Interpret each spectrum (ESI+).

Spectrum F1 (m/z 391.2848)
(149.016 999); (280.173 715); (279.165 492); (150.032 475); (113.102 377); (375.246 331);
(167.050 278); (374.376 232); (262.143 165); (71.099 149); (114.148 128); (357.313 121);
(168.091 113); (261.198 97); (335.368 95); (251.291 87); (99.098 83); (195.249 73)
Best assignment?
Tentative composition C24H39O4+. Some main peaks are unassigned, so the spectrum may be mixed. Retention 982 s.

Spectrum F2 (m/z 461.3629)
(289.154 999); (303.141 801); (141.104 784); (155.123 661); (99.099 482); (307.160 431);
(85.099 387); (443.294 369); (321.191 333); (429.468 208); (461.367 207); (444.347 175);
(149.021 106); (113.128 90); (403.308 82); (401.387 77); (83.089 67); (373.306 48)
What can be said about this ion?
Ion formula C29H49O4+; adduct and structure open. A better scan would help confirm this. Some main peaks are unassigned, so the spectrum may be mixed. Retention 987 s.

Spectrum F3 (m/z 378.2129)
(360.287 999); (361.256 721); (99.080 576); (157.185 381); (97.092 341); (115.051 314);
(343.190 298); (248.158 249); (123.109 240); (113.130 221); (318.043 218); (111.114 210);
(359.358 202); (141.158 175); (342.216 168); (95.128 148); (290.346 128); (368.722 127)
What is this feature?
By mass alone: 115.051 C4H7N2O2+. No formula scored well. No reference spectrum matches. Retention 986 s.

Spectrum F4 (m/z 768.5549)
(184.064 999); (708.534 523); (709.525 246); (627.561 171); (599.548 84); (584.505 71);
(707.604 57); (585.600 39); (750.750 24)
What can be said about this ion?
Tentative composition C43H79NO8P+. Retention 1069 s.
Fragment ions: 708.534 C41H75NO6P+ (loss of C2H4O2); 584.505 C38H66NO3+

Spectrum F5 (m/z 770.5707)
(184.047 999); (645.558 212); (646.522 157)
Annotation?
Ion formula C43H81NO8P+; adduct and structure open. A better scan would help confirm this. Retention 1088 s.

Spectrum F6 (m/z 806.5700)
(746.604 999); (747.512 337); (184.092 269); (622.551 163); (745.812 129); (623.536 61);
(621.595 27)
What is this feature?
Tentative composition C46H81NO8P+. A better scan would help confirm this. Some main peaks are unassigned, so the spectrum may be mixed. Retention 1058 s.

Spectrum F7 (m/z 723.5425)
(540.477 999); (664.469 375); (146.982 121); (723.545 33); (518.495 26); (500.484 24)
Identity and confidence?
A weak lead: SM 34:2;O2, C39H77N2O6P, [M+Na]+. Retention 989 s.
Fragment ions: 723.545 C39H77N2NaO6P+ precursor; 664.469 C36H68NNaO6P+ (loss of C3H9N); 146.982 C2H5NaO4P+

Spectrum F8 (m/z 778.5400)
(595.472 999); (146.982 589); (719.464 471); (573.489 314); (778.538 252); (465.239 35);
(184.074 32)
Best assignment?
Tentative composition C42H78NNaO8P+. Likely class: Glycerophospholipids. Retention 1028 s.
Fragment ions: 778.538 C42H78NNaO8P+ precursor; 719.464 C39H69NaO8P+ (loss of C3H9N); 146.982 C2H5NaO4P+

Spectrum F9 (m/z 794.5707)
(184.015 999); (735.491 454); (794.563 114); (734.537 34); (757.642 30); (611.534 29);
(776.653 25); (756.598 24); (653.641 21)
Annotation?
Likely formula C45H80NO8P ([M+H]+, ion C45H81NO8P+). A better scan would help confirm this. Retention 1079 s.
Fragment ions: 794.563 C45H81NO8P+ precursor; 184.015 C7H7NO3P+

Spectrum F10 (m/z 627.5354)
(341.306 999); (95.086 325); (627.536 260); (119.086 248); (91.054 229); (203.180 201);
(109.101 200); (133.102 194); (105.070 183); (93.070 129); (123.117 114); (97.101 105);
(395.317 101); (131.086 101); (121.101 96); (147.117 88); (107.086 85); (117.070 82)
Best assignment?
Tentative composition C41H71O4+. Retention 1016 s.
Fragment ions: 627.536 C41H71O4+ precursor; 395.317 C24H43O4+; 341.306 C21H41O3+; 203.180 C15H23+; 147.117 C11H15+; 133.102 C10H13+; 131.086 C10H11+; 123.117 C9H15+; 121.101 C9H13+; 119.086 C9H11+; 117.070 C9H9+; 109.101 C8H13+; 107.086 C8H11+; 105.070 C8H9+; 97.101 C7H13+; 95.086 C7H11+; 93.070 C7H9+; 91.054 C7H7+

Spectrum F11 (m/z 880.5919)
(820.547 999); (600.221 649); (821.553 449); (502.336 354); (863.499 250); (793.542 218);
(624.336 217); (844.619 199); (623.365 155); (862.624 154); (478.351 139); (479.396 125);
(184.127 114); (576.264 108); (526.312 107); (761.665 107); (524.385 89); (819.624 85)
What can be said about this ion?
Tentative composition C45H87NO13P+. Retention 1042 s.

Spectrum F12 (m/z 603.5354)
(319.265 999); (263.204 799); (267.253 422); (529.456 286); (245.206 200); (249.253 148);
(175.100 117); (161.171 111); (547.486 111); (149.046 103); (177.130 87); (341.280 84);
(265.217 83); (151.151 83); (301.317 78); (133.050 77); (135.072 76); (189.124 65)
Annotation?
Tentative composition C39H71O4+. Retention 1035 s.

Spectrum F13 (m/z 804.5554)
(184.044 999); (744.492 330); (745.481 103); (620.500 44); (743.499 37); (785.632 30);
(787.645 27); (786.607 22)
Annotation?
Tentative composition C46H79NO8P+. A better scan would help confirm this. Retention 1025 s.
Fragment ions: 745.481 C43H70O8P+ (loss of C3H9N); 620.500 C34H71NO6P+

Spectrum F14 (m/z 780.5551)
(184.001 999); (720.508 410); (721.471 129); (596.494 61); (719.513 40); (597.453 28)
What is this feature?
Likely formula C44H78NO8P ([M+H]+, ion C44H79NO8P+). A better scan would help confirm this. Retention 1031 s.
Fragment ions: 720.508 C42H73O7P+•; 184.001 C3H7NO6P+

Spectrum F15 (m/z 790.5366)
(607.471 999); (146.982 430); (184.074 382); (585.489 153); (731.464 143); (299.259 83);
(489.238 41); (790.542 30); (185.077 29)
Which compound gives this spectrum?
Likely formula C43H78NO8P ([M+Na]+, ion C43H78NNaO8P+). Likely class: Glycerophospholipids. Retention 1063 s.
Fragment ions: 790.542 C43H78NNaO8P+ precursor; 731.464 C40H69NaO8P+ (loss of C3H9N); 489.238 C25H39NaO6P+; 299.259 C18H35O3+; 146.982 C2H5NaO4P+

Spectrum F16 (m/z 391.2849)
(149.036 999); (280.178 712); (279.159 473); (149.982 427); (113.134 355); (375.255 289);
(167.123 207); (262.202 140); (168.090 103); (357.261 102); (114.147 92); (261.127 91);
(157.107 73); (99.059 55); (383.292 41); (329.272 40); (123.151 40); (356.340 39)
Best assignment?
Tentative composition C24H39O4+. Some main peaks are unassigned, so the spectrum may be mixed. Retention 1014 s.

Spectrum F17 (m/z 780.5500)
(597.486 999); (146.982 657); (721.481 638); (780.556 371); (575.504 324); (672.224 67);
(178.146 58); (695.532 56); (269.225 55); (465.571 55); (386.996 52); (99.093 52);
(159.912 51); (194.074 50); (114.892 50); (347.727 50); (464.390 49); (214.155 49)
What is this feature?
Likely formula C42H80NO8P ([M+Na]+, ion C42H80NNaO8P+). Likely class: Glycerophospholipids. Retention 1135 s.
Fragment ions: 780.556 C42H80NNaO8P+ precursor; 721.481 C39H71NaO8P+ (loss of C3H9N); 146.982 C2H5NaO4P+

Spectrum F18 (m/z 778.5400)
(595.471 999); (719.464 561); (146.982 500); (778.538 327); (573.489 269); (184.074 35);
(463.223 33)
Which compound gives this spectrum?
Tentative composition C42H78NNaO8P+. Likely class: Glycerophospholipids. Retention 1059 s.
Fragment ions: 778.538 C42H78NNaO8P+ precursor; 719.464 C39H69NaO8P+ (loss of C3H9N); 146.982 C2H5NaO4P+

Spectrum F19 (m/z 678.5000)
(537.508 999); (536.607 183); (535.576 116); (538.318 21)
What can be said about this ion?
Tentative composition C44H69ClNO2+. A better scan would help confirm this. Retention 1085 s.

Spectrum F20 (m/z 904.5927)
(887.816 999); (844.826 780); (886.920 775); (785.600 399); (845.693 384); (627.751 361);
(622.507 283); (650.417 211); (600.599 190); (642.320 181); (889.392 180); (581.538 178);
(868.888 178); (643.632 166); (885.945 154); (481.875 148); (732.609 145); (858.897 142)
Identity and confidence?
Tentative composition C47H87NO13P+. Retention 1030 s.

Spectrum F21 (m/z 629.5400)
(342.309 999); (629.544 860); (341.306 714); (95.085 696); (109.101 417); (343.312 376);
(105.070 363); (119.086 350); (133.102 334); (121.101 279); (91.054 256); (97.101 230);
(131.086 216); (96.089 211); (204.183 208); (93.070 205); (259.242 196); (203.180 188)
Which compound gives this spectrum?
By mass alone: 133.102 C10H13+, 131.086 C10H11+, 121.101 C9H13+, 119.086 C9H11+, 109.101 C8H13+, 105.070 C8H9+, 97.101 C7H13+, 95.085 C7H11+, 93.070 C7H9+, 91.054 C7H7+. Possible markers: 91.054 (benzyl or tropylium). No formula scored well. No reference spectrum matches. Retention 1033 s.

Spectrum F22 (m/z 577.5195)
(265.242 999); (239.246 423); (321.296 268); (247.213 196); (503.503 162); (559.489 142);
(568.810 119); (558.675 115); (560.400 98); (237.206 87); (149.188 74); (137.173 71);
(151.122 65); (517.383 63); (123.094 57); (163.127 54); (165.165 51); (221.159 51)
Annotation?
Ion formula C37H69O4+; adduct and structure open. A better scan would help confirm this. Retention 1002 s.

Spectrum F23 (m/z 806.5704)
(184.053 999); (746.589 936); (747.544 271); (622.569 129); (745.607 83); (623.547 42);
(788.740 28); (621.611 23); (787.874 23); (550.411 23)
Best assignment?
Tentative composition C46H81NO8P+. Retention 1114 s.

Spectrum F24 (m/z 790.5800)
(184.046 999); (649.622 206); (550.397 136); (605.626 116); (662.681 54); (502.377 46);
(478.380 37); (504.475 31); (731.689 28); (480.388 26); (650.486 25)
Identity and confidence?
Tentative composition C46H81NO7P+. Retention 1149 s.

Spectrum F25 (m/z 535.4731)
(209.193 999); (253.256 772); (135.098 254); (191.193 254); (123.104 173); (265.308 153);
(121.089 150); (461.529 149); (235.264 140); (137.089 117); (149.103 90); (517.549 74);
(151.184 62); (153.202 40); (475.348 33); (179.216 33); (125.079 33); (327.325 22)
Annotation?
Tentative composition C34H63O4+. A better scan would help confirm this. Retention 1082 s.

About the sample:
Species: Homo sapiens
Acquired on: LTQ Velos ETD
Method: LC-MS/MS lipidomics, positive mode
Material: blood plasma
Title: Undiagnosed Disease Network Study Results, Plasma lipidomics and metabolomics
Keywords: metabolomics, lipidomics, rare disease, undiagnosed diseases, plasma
